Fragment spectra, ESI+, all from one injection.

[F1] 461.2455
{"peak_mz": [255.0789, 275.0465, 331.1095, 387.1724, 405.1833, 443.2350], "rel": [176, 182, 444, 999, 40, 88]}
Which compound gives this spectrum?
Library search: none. Ranked ion formulas (unconfirmed): C26H38O5P+ 0.58. The first would be C26H37O5P as [M+H]+. Assuming C26H38O5P+: main product ions: 443.2350 C26H36O4P+, 405.1833 C22H30O5P+, 387.1724 C22H28O4P+, 331.1095 C18H20O4P+, 275.0465 C14H12O4P+, 255.0789 C12H16O4P+. tR 5.5 min.

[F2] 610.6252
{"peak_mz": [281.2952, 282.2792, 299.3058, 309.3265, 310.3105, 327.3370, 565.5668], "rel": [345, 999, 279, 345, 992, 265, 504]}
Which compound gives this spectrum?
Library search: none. Ranked ion formulas (unconfirmed): C38H80N3O2+ 0.82. The first would be C38H79N3O2 as [M+H]+. Assuming C38H80N3O2+: main product ions: 565.5668 C36H73N2O2+, 327.3370 C20H43N2O+, 310.3105 C20H40NO+, 309.3265 C20H41N2+, 299.3058 C18H39N2O+, 282.2792 C18H36NO+, 281.2952 C18H37N2+. Mass differences fit C2H7N to 565.5668. tR 6.0 min.

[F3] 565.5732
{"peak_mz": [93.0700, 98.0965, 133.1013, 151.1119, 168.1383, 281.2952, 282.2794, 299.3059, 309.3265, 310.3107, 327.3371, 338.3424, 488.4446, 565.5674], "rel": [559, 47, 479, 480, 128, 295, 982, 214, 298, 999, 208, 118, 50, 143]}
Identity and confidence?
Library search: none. Formula: undetermined. Small ions: 151.1119 C10H15O+, 133.1013 C10H13+, 93.0700 C7H9+. tR 6.2 min.

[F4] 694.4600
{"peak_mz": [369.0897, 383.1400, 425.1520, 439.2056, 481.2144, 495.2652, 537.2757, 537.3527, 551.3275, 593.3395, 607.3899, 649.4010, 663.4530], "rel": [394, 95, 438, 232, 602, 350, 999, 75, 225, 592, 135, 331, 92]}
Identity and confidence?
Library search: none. Ranked ion formulas (unconfirmed): C42H65NO5P+ 0.14. Mass differences fit C2H7N to 649.4010. tR 6.6 min.

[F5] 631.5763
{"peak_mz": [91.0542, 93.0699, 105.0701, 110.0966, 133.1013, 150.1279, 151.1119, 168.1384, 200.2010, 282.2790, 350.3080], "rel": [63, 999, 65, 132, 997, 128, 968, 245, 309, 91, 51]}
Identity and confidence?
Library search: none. Ranked ion formulas (unconfirmed): C40H75N2O3+ 0.40. Small ions: 168.1384 C10H18NO+, 151.1119 C10H15O+, 150.1279 C10H16N+, 133.1013 C10H13+, 110.0966 C7H12N+, 105.0701 C8H9+, 93.0699 C7H9+, 91.0542 C7H7+. tR 7.5 min.

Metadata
Mass spectrometer: Q Exactive
Study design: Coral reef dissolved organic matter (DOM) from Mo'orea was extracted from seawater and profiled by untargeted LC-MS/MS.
Method: Q Exactive LC-MS/MS, PPL extract
Run type: blank
Data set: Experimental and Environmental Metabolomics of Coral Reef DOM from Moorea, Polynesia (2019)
